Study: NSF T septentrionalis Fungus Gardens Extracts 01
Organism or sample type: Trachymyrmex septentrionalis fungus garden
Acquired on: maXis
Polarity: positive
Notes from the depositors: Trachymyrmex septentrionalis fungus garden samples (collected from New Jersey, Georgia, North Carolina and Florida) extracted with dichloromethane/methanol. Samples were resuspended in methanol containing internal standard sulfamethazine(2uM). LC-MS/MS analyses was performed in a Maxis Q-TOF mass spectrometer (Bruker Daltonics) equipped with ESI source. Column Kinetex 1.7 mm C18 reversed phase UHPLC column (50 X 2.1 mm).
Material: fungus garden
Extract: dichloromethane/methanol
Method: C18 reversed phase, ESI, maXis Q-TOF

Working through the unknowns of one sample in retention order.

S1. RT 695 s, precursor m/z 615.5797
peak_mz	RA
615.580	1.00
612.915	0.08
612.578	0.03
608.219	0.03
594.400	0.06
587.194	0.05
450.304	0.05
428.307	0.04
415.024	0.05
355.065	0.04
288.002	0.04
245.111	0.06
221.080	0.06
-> Tentative composition C38H76N2NaO2+. This ion alone may not settle the call.

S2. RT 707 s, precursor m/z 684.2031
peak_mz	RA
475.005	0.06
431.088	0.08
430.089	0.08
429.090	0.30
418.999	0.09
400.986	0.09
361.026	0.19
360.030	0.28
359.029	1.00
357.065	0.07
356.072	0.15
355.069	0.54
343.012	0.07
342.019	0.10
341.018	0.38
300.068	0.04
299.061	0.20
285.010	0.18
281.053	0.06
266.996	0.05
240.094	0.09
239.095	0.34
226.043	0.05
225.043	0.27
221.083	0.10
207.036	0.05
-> Likely siloxane background ion.

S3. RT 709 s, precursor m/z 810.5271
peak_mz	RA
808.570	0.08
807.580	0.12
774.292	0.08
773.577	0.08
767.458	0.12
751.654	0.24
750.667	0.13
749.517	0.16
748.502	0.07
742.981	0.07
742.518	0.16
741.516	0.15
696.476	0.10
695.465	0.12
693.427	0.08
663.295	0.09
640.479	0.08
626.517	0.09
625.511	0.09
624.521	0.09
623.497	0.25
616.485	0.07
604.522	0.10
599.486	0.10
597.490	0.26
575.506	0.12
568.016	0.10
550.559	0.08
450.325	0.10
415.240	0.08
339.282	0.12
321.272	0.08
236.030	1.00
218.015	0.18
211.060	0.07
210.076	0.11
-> Tentatively the lipid PS 38:5 (C44H76NO10P, [M+H]+).
Peaks: m/z 696.476 C42H67NO5P+; m/z 695.465 C39H68O8P+; m/z 693.427 C42H62O6P+; m/z 624.521 C37H70NO6+; m/z 616.485 C38H67NO3P+; m/z 599.486 C35H67O7+; m/z 575.506 C40H65NO+•; m/z 450.325 C27H47O3P+•; m/z 211.060 C10H11O5+; m/z 210.076 C10H12NO4+

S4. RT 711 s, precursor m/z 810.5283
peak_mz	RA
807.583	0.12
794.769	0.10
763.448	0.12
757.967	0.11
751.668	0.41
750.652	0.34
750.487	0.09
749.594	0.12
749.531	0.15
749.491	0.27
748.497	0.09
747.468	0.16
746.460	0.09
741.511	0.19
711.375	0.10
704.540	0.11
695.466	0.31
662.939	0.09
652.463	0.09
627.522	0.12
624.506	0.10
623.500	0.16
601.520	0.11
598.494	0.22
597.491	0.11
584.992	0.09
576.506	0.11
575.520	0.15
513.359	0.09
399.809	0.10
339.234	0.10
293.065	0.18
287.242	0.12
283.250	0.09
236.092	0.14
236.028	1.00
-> Ion C42H78NNaO10P+, likely [M+Na]+ of C42H78NO10P; structure open. This scan alone may not settle the call.
Peaks: m/z 704.540 C40H75NNaO7+; m/z 695.466 C39H68O8P+; m/z 601.520 C39H69O4+; m/z 575.520 C41H67O+; m/z 293.065 C14H13O7+; m/z 236.092 C12H14NO4+

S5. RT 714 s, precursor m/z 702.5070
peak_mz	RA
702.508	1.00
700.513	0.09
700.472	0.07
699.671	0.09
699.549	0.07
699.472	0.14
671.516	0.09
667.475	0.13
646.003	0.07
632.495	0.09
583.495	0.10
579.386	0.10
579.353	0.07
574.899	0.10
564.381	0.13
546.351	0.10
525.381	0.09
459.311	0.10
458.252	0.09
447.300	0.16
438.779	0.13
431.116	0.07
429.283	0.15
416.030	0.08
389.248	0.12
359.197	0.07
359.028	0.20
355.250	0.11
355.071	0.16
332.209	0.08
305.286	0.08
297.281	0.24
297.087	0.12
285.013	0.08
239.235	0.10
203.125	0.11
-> Tentative composition C38H73NO8P+. This scan alone may not settle the call.

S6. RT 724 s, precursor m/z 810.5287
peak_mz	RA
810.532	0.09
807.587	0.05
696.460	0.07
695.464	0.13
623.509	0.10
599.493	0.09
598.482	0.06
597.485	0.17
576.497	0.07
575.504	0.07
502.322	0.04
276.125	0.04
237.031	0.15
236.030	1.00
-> Ion C42H78NNaO10P+, likely [M+Na]+ of C42H78NO10P; structure open. Class: Glycerophospholipids.
Structure candidates for C42H78NO10P [M+Na]+, most likely first: CCCCCC=CCC=CCCCCCCCC(=O)OC(COC(=O)CCCCCCCCCCCCCCC)COP(=O)(O)OCCNC(C)C(=O)O (0.30); something else (0.70)
Peaks: m/z 810.532 C42H78NNaO10P+ precursor; m/z 575.504 C37H67O4+; m/z 236.030 C5H12NNaO6P+

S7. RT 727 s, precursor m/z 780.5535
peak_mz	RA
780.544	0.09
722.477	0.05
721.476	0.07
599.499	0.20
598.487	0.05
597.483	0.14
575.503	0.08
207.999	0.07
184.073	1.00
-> Tentative composition C42H80NNaO8P+. This ion alone may not settle the call.
Peaks: m/z 780.544 C42H80NNaO8P+ precursor; m/z 721.476 C39H71NaO8P+ loss of C3H9N; m/z 599.499 C37H68NaO4+; m/z 575.503 C37H67O4+; m/z 207.999 C3H8NNaO6P+

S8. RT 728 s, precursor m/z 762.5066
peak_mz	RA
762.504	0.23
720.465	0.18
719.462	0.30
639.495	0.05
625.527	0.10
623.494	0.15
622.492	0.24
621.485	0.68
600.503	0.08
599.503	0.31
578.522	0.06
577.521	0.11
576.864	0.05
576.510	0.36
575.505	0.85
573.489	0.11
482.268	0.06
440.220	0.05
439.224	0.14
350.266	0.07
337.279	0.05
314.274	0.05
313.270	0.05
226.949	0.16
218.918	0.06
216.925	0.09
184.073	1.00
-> Tentative composition C41H74NNaO8P+. Class: Glycerophospholipids.
Peaks: m/z 762.504 C41H74NNaO8P+ precursor; m/z 719.462 C39H69NaO8P+ loss of C2H5N; m/z 622.492 C35H70NNaO4P+; m/z 575.505 C37H67O4+; m/z 573.489 C37H65O4+; m/z 482.268 C25H41NO6P+; m/z 440.220 C22H35NO6P+; m/z 350.266 C19H37NNaO3+

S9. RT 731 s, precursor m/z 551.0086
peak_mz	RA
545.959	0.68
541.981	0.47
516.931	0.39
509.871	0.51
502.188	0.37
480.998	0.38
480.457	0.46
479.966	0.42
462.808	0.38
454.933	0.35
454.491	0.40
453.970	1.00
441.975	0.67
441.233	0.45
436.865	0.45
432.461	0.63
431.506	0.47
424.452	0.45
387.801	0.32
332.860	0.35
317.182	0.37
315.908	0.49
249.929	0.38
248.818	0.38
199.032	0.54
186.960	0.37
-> Likely inorganic or metal-containing ion.

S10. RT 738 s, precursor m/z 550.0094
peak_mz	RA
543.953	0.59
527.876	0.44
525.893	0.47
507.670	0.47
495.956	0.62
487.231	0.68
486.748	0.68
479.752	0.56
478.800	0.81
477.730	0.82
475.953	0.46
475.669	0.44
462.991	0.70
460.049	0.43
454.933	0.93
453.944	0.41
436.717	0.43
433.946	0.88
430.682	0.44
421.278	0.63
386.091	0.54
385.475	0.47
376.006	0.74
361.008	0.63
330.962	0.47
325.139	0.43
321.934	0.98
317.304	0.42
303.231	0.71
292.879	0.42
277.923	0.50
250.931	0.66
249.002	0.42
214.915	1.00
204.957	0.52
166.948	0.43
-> Likely inorganic or metal-containing ion.

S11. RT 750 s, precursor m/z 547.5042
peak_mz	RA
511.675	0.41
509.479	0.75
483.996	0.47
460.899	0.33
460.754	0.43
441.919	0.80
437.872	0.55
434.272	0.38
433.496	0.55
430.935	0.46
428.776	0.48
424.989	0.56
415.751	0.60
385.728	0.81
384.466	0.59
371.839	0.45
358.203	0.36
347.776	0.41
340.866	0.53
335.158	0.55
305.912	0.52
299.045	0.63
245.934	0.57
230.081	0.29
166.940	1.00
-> Likely inorganic or metal-containing ion.

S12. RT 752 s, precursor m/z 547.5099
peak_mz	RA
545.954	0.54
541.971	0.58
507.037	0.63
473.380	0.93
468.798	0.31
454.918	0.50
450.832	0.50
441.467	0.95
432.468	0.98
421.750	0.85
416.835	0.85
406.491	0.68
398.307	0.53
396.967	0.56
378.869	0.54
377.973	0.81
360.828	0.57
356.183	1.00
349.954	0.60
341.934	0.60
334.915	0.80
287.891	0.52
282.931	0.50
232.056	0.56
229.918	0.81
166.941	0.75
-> Likely inorganic or metal-containing ion.
